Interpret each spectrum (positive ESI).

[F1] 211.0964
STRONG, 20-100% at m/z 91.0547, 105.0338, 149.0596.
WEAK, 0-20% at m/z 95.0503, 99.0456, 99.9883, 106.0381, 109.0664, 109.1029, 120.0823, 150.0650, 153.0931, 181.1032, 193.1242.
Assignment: Formula candidates: C11H15O4+ (score 0.86, explains 40%). Top candidate: [M+H]+ of C11H14O4. If C11H15O4+: fragment formulas: 149.0596 C9H9O2+, 105.0338 C7H5O+, 95.0503 C6H7O+, 91.0547 C7H7+. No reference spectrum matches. It comes off at 157 s.

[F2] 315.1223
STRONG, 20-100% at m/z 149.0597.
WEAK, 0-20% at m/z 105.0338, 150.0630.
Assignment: Likely Diethylene glycol dibenzoate, O=C(OCCOCCOC(=O)c1ccccc1)c1ccccc1 or a close isomer (C18H18O5, [M+H]+). Estimated probability 0.89. It comes off at 160 s.
Structure candidates for C18H18O5 [M+H]+, most likely first: Diethylene glycol dibenzoate, O=C(OCCOCCOC(=O)c1ccccc1)c1ccccc1: 42%; none of these: 58%
Peaks: 149.0597 = C9H9O2+ loss of C9H10O3; 105.0338 = C7H5O+

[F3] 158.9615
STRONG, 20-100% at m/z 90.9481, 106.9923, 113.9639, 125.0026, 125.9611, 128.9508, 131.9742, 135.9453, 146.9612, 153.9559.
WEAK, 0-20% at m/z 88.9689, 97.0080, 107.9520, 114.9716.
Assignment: Reads as inorganic or metal-containing ion. Estimated probability 0.80. It comes off at 160 s.

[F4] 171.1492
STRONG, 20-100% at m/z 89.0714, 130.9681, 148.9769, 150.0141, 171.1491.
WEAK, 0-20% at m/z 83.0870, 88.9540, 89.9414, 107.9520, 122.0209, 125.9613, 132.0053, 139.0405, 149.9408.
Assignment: The ion is C9H19N2O+. This scan alone may not settle the call. Some main peaks are unassigned, so the spectrum may be mixed. It comes off at 160 s.

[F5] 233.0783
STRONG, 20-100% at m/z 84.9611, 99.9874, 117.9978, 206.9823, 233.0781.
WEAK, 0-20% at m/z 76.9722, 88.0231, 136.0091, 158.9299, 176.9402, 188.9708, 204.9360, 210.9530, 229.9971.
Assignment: The ion is C11H14NaO4+. Another ion of the same compound would help confirm this. Some main peaks are unassigned, so the spectrum may be mixed. It comes off at 161 s.

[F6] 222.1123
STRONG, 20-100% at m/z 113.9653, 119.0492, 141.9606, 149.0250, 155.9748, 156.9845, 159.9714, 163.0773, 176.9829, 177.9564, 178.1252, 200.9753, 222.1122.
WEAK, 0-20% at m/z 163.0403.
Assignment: The ion is C12H16NO3+. This scan alone may not settle the call. Some main peaks are unassigned, so the spectrum may be mixed. It comes off at 161 s.

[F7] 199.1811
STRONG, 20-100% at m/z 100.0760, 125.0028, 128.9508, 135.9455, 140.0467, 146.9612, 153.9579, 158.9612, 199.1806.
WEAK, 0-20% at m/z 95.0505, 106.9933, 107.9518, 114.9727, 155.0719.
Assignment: Tentative composition C11H23N2O+. The call may need more than this one scan. Some main peaks are unassigned, so the spectrum may be mixed. It comes off at 161 s.

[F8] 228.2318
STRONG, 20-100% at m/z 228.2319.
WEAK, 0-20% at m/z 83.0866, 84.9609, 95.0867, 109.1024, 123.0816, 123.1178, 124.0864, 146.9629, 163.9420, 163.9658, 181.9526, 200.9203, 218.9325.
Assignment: Tentative composition C14H30NO+. This scan alone may not settle the call. It comes off at 162 s.

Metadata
Listed for the study as a whole: Homo sapiens, environmental samples
MS platform: Orbitrap (Q-Exactive)
Preparation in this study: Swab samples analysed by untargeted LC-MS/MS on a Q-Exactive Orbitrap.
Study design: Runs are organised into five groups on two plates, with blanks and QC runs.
Material: swab
Repository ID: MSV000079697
